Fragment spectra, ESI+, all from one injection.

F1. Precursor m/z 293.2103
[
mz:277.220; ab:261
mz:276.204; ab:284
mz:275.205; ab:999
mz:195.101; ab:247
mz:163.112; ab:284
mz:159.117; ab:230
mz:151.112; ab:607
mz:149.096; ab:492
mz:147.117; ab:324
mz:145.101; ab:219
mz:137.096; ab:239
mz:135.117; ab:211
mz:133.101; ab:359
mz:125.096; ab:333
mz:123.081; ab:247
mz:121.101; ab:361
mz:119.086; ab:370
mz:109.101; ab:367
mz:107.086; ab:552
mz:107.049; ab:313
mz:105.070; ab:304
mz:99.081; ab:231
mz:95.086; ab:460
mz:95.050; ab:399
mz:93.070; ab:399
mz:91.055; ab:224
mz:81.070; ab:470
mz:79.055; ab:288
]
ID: By mass alone: 159.117 C12H15+, 147.117 C11H15+, 145.101 C11H13+, 135.117 C10H15+, 133.101 C10H13+, 121.101 C9H13+, 119.086 C9H11+, 109.101 C8H13+, 107.086 C8H11+, 107.049 C7H7O+, 105.070 C8H9+, 99.081 C6H11O+, 95.086 C7H11+, 95.050 C6H7O+, 93.070 C7H9+, 91.055 C7H7+, 81.070 C6H9+, 79.055 C6H7+. tR 277 s.

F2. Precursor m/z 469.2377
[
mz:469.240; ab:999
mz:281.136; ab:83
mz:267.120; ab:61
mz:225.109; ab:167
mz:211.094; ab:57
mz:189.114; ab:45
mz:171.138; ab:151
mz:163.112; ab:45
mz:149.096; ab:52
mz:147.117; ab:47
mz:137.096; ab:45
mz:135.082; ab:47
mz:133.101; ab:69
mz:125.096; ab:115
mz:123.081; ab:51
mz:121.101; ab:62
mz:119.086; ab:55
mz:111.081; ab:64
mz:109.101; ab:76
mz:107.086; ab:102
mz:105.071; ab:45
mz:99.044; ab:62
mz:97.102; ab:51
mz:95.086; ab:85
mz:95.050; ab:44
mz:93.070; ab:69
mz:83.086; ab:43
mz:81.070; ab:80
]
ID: Ion C22H38NaO9+, likely [M+Na]+ of C22H38O9; structure open. This scan alone may not settle the call. Estimated probability 0.77. tR 277 s.
Annotated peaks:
- 469.240 = C22H38NaO9+ (precursor)
- 281.136 = C13H22NaO5+ (C9H16O4 lost)
- 267.120 = C12H20NaO5+
- 225.109 = C10H18NaO4+
- 211.094 = C9H16NaO4+
- 171.138 = C10H19O2+
- 163.112 = C11H15O+
- 149.096 = C10H13O+
- 147.117 = C11H15+
- 137.096 = C9H13O+
- 133.101 = C10H13+
- 125.096 = C8H13O+
- 121.101 = C9H13+
- 119.086 = C9H11+
- 111.081 = C7H11O+
- 109.101 = C8H13+
- 107.086 = C8H11+
- 99.044 = C5H7O2+
- 97.102 = C7H13+
- 95.086 = C7H11+
- 95.050 = C6H7O+
- 93.070 = C7H9+
- 83.086 = C6H11+
- 81.070 = C6H9+

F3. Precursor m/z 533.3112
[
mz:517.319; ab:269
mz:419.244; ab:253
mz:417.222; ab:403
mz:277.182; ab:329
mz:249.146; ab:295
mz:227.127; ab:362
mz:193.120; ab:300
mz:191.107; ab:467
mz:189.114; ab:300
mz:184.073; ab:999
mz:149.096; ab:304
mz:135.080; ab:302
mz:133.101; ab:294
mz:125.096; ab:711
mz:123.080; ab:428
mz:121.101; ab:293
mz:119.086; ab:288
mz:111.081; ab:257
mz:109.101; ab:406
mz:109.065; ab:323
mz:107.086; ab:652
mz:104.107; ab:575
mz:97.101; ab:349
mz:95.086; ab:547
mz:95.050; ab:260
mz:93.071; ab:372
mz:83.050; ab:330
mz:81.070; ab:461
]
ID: By mass alone: 133.101 C10H13+, 121.101 C9H13+, 119.086 C9H11+, 111.081 C7H11O+, 109.101 C8H13+, 109.065 C7H9O+, 107.086 C8H11+, 104.107 C5H14NO+, 97.101 C7H13+, 95.086 C7H11+, 95.050 C6H7O+, 83.050 C5H7O+, 81.070 C6H9+. tR 278 s.

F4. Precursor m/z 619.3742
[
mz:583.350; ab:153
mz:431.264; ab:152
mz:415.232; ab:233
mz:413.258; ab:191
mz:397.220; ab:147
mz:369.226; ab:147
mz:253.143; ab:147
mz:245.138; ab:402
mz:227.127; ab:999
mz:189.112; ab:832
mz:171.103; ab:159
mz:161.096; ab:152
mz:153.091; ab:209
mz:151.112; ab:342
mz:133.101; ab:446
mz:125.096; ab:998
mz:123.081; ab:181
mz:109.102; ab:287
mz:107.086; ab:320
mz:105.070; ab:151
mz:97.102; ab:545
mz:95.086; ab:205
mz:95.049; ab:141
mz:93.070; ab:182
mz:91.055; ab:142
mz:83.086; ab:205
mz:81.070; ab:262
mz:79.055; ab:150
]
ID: Candidate ion formulas, none certain: C37H51N2O6+ 0.70. Top candidate: [M+H]+ of C37H50N2O6. Assuming C37H51N2O6+: peaks explained: 413.258 C28H33N2O+, 369.226 C20H33O6+, 253.143 C14H21O4+, 245.138 C12H21O5+, 227.127 C12H19O4+, 189.112 C9H17O4+, 161.096 C11H13O+, 153.091 C9H13O2+, 151.112 C10H15O+, 133.101 C10H13+, 125.096 C8H13O+, 109.102 C8H13+, 107.086 C8H11+, 105.070 C8H9+, 97.102 C7H13+, 95.086 C7H11+, 95.049 C6H7O+, 93.070 C7H9+, 91.055 C7H7+, 83.086 C6H11+, 81.070 C6H9+, 79.055 C6H7+. tR 278 s.

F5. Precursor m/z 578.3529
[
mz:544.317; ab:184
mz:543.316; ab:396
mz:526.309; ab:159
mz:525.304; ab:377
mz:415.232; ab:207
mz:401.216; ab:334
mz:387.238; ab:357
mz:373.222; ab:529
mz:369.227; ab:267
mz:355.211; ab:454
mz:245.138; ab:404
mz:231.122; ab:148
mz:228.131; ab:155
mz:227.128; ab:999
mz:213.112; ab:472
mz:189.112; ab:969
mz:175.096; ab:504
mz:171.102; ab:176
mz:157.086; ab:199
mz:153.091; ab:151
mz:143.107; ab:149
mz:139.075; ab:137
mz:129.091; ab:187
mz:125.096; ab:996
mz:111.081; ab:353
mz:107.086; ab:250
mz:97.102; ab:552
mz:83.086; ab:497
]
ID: Tentative composition C28H52NO11+. tR 279 s.
Annotated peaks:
- 543.316 = C28H47O10+ (H2O + NH3 lost)
- 525.304 = C28H45O9+ (2 H2O + NH3 lost)
- 415.232 = C21H35O8+ (C7H17NO3 lost)
- 401.216 = C20H33O8+ (C8H19NO3 lost)
- 387.238 = C20H35O7+ (C8H17NO4 lost)
- 373.222 = C19H33O7+
- 369.227 = C20H33O6+
- 355.211 = C19H31O6+
- 245.138 = C12H21O5+
- 231.122 = C11H19O5+
- 227.128 = C12H19O4+
- 213.112 = C11H17O4+
- 189.112 = C9H17O4+
- 175.096 = C8H15O4+
- 171.102 = C9H15O3+
- 157.086 = C8H13O3+
- 153.091 = C9H13O2+
- 143.107 = C8H15O2+
- 139.075 = C8H11O2+
- 129.091 = C7H13O2+
- 125.096 = C8H13O+
- 111.081 = C7H11O+
- 107.086 = C8H11+
- 97.102 = C7H13+
- 83.086 = C6H11+

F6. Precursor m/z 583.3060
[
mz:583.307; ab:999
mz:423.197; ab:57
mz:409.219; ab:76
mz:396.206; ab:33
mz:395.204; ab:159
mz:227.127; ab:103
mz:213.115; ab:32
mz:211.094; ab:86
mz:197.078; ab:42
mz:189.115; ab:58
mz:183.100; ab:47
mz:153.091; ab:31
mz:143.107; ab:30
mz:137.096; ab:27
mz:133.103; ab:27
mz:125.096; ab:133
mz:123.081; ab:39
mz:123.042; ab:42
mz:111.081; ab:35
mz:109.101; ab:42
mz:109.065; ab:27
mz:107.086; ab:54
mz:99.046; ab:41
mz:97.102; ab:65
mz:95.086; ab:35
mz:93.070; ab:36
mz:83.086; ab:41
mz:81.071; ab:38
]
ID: Tentative composition C28H48NaO11+. Estimated probability 0.57. tR 279 s.
Annotated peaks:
- 583.307 = C28H48NaO11+ (precursor)
- 409.219 = C20H34NaO7+ (C8H14O4 lost)
- 395.204 = C19H32NaO7+ (C9H16O4 lost)
- 227.127 = C12H19O4+
- 211.094 = C9H16NaO4+
- 197.078 = C8H14NaO4+
- 183.100 = C8H16NaO3+
- 153.091 = C9H13O2+
- 143.107 = C8H15O2+
- 137.096 = C9H13O+
- 125.096 = C8H13O+
- 123.042 = C5H8NaO2+
- 111.081 = C7H11O+
- 109.101 = C8H13+
- 109.065 = C7H9O+
- 107.086 = C8H11+
- 97.102 = C7H13+
- 95.086 = C7H11+
- 93.070 = C7H9+
- 83.086 = C6H11+

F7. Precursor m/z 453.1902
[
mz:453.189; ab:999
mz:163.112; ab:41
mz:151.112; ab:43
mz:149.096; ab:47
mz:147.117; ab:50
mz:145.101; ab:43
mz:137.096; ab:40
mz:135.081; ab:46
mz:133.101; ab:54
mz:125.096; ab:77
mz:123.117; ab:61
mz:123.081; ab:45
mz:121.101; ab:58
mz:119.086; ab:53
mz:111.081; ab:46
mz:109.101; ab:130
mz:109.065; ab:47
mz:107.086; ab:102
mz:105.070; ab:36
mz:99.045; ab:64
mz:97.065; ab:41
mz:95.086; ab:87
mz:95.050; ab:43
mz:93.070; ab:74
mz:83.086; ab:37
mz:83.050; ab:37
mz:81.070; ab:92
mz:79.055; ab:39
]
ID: Candidate ion formulas, none certain: C26H29O7+ 0.86. Assuming C26H29O7+: fragments: 163.112 C11H15O+, 151.112 C10H15O+, 149.096 C10H13O+, 147.117 C11H15+, 145.101 C11H13+, 137.096 C9H13O+, 135.081 C9H11O+, 133.101 C10H13+, 125.096 C8H13O+, 123.117 C9H15+, 121.101 C9H13+, 119.086 C9H11+, 111.081 C7H11O+, 109.101 C8H13+, 109.065 C7H9O+, 107.086 C8H11+, 105.070 C8H9+, 99.045 C5H7O2+, 97.065 C6H9O+, 95.086 C7H11+, 95.050 C6H7O+, 93.070 C7H9+, 83.086 C6H11+, 83.050 C5H7O+, 81.070 C6H9+, 79.055 C6H7+. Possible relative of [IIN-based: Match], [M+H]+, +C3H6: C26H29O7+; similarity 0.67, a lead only. tR 280 s.

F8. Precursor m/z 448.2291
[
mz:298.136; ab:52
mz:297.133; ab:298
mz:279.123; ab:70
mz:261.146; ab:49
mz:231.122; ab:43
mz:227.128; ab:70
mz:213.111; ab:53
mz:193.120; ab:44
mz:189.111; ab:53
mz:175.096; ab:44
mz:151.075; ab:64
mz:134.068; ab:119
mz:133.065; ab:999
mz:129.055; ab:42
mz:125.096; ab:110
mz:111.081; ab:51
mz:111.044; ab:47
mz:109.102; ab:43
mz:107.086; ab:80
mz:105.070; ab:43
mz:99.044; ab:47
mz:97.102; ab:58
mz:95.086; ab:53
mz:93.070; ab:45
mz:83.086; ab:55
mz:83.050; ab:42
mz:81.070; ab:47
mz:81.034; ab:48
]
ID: By mass alone: 111.081 C7H11O+, 107.086 C8H11+, 97.102 C7H13+, 95.086 C7H11+, 83.086 C6H11+. tR 280 s.

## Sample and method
Listed for the study as a whole: Homo sapiens, environmental samples
MS platform: Orbitrap (Q-Exactive)
Study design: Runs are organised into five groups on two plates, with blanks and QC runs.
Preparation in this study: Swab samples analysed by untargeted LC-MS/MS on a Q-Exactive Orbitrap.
Material: swab
